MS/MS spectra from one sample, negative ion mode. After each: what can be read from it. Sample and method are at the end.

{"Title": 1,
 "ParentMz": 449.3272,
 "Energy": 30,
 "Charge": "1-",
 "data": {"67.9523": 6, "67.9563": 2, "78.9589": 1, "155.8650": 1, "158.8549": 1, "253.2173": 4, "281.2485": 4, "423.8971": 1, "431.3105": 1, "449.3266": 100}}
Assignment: Ion formula probably C27H45O5-. Elutes at 13.2 min.

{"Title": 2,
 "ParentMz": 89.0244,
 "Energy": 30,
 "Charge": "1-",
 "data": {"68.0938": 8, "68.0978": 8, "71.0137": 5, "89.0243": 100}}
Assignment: Mass differences fit H2O to 71.0137. Ion C3H5O3-, likely [M-H]- of C3H6O3; structure open. Elutes at 13.2 min.

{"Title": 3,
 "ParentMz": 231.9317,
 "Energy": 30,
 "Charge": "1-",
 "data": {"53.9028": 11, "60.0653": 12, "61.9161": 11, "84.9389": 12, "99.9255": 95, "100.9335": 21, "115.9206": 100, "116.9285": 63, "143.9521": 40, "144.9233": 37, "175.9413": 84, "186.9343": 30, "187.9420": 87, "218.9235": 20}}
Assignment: Reads as inorganic or metal-containing ion. Elutes at 13.2 min.

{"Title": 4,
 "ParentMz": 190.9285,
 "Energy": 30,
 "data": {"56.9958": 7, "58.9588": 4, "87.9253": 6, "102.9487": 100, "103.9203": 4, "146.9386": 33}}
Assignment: Reads as inorganic or metal-containing ion. Elutes at 13.3 min.

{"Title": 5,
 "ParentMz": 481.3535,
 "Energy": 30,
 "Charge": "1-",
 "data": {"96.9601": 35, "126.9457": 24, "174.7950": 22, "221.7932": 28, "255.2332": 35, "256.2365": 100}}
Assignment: Ion formula probably C28H49O6-. A better scan would help confirm this. Much of the strong signal is not assigned to this ion. Elutes at 13.3 min.

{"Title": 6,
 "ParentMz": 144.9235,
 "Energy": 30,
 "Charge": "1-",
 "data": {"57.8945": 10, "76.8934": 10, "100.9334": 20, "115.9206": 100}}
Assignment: Reads as inorganic or metal-containing ion. Elutes at 13.4 min.

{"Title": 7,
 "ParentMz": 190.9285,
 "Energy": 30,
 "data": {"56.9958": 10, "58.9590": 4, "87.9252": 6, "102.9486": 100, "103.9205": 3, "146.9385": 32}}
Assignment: Reads as inorganic or metal-containing ion. Elutes at 13.5 min.

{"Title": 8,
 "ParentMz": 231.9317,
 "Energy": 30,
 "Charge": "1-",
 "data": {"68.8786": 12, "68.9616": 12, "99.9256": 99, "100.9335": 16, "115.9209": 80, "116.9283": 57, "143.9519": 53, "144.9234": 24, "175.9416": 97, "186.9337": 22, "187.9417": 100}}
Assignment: Reads as inorganic or metal-containing ion. Elutes at 13.6 min.

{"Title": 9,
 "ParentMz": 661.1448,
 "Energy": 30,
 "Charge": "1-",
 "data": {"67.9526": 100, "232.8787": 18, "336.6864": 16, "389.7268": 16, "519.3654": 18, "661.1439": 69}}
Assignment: Reads as inorganic or metal-containing ion. Elutes at 13.6 min.

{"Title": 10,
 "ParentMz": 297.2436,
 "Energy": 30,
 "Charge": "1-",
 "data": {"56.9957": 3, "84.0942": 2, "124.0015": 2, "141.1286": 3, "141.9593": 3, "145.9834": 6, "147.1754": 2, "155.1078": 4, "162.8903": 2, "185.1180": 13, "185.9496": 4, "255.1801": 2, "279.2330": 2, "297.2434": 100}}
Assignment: Mass differences fit H2O to 279.2330. Peaks explained: 185.1180 C10H17O3-, 155.1078 C9H15O2-, 141.1286 C9H17O-. Composition C18H33O3-; not identified further. Elutes at 13.8 min.

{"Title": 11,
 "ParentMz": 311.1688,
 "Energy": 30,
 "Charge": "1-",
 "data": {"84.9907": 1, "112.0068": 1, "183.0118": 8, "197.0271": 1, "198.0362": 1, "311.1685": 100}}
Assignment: Peaks explained: 197.0271 C9H9O3S-, 183.0118 C8H7O3S-. Tentatively 4-undecan-3-ylbenzenesulfonic acid, CCCCCCCCC(CC)c1ccc(S(=O)(=O)O)cc1 or a related isomer (C17H28O3S, [M-H]-). Likely class: Benzene and substituted derivatives. Elutes at 13.8 min.
Chance of each structure for C17H28O3S [M-H]-: 4-undecan-3-ylbenzenesulfonic acid, CCCCCCCCC(CC)c1ccc(S(=O)(=O)O)cc1 0.37 | C11-LAS, CCCCCCC(CCCC)c1ccc(S(=O)(=O)O)cc1 0.09 | none of these 0.54

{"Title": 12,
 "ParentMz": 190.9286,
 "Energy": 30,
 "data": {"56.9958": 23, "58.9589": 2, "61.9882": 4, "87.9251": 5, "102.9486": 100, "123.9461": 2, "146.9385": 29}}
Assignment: Reads as inorganic or metal-containing ion. The spectrum may be mixed. Elutes at 13.8 min.

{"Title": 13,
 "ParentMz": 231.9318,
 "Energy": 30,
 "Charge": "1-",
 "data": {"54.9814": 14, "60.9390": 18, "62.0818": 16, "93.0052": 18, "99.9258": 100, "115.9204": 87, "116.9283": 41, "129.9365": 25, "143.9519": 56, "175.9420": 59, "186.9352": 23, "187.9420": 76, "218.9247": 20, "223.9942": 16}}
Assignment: Reads as inorganic or metal-containing ion. Elutes at 13.8 min.

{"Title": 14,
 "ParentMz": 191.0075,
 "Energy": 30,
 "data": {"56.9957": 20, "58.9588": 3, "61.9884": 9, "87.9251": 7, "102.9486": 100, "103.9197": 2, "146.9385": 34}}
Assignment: Ion formula probably C6H4N2NaO4-. Another ion of the same compound would help confirm this. Much of the strong signal is not assigned to this ion. The spectrum may be mixed. Elutes at 13.9 min.

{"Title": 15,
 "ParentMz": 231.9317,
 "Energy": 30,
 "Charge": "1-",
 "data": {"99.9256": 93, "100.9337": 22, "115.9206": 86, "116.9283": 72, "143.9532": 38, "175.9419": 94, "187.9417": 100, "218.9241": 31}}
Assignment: Reads as inorganic or metal-containing ion. Elutes at 14.1 min.

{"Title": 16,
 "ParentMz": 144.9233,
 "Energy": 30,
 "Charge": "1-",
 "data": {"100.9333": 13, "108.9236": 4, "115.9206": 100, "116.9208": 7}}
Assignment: Likely iron adduct ion: FeC2HO4-. A better scan would help confirm this. Elutes at 14.2 min.

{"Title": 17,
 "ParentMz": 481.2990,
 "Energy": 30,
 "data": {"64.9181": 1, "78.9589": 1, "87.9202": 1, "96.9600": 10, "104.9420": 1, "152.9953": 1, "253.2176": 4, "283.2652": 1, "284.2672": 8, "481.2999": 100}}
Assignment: Ion C27H45O5S-, likely [M-H]- of C27H46O5S; structure open. A better scan would help confirm this. Elutes at 14.3 min.
Chance of each structure for C27H46O5S [M-H]-: larsucosterol, CC(CCCC(C)(C)O)C1CCC2C3CC=C4CC(OS(=O)(=O)O)CCC4(C)C3CCC12C 0.35 | hydroxycholesterol 24-sulfate, CC(C)C(CCC(C)C1CCC2C3CC=C4CC(O)CCC4(C)C3CCC12C)OS(=O)(=O)O 0.06 | hydroxycholesterol 3-sulfate, CC(C)C(O)CCC(C)C1CCC2C3CC=C4CC(OS(=O)(=O)O)CCC4(C)C3CCC12C 0.04 | none of these 0.55

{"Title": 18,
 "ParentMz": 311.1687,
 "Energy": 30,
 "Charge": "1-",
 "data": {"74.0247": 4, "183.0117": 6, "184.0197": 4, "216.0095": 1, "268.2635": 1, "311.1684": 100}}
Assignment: Ion C17H27O3S-, likely [M-H]- of C17H28O3S; structure open. Likely class: Benzene and substituted derivatives. Elutes at 14.3 min.
Chance of each structure for C17H28O3S [M-H]-: 4-undecan-2-ylbenzenesulfonic acid, CCCCCCCCCC(C)c1ccc(S(=O)(=O)O)cc1 0.28 | 4-undecylbenzenesulfonic acid, CCCCCCCCCCCc1ccc(S(=O)(=O)O)cc1 0.11 | 4-undecan-3-ylbenzenesulfonic acid, CCCCCCCCC(CC)c1ccc(S(=O)(=O)O)cc1 0.09 | C11-LAS, CCCCCCC(CCCC)c1ccc(S(=O)(=O)O)cc1 0.05 | 4-(7-methyldecan-2-yl)benzenesulfonic acid, CCCC(C)CCCCC(C)c1ccc(S(=O)(=O)O)cc1 0.04 | none of these 0.43

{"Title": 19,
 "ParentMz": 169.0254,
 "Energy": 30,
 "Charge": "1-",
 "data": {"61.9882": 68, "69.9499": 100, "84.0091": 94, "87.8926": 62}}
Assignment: Ion formula probably C6H5N2O4-. Elutes at 14.5 min.

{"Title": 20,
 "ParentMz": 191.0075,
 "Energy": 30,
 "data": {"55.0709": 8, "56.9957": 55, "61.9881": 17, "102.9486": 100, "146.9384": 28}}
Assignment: Ion formula probably C6H4N2NaO4-. Another ion of the same compound would help confirm this. Much of the strong signal is not assigned to this ion. Elutes at 14.5 min.

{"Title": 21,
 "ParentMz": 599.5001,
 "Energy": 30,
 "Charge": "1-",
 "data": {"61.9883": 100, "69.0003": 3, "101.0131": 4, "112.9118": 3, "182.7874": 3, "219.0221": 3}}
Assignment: Tentative formulas, best first: C34H67N2O6- (score 0.12, explains 53%). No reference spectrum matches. Elutes at 14.5 min.

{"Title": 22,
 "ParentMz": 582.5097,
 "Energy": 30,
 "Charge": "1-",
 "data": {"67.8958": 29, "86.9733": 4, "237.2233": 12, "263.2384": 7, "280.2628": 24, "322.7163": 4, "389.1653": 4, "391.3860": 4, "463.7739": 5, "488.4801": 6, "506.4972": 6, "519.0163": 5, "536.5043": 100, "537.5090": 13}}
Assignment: Mass differences fit CH2O2 to 536.5043. Composition C35H68NO5-; not identified further. A better scan would help confirm this. Elutes at 14.7 min.

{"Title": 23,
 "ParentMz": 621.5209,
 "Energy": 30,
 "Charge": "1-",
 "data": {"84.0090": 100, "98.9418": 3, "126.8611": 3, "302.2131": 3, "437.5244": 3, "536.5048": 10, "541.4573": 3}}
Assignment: Tentative formulas, best first: C37H69N2O5- (score 0.67, explains 76%). Under C37H69N2O5-: fragments: 536.5048 C34H66NO3-, 84.0090 C3H2NO2-. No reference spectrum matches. Elutes at 14.7 min.

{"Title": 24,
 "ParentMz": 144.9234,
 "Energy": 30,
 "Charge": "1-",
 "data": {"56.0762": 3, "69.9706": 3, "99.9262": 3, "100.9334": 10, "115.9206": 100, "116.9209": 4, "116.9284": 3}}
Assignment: Reads as inorganic or metal-containing ion. Elutes at 14.7 min.

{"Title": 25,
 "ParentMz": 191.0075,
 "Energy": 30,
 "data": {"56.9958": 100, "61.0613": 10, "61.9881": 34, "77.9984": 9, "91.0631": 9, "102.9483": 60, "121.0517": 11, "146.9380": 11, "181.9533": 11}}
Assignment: Ion formula probably C6H4N2NaO4-. Another ion of the same compound would help confirm this. Elutes at 14.8 min.

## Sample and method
Instrument: Thermo Scientific Q Exactive Plus
Repository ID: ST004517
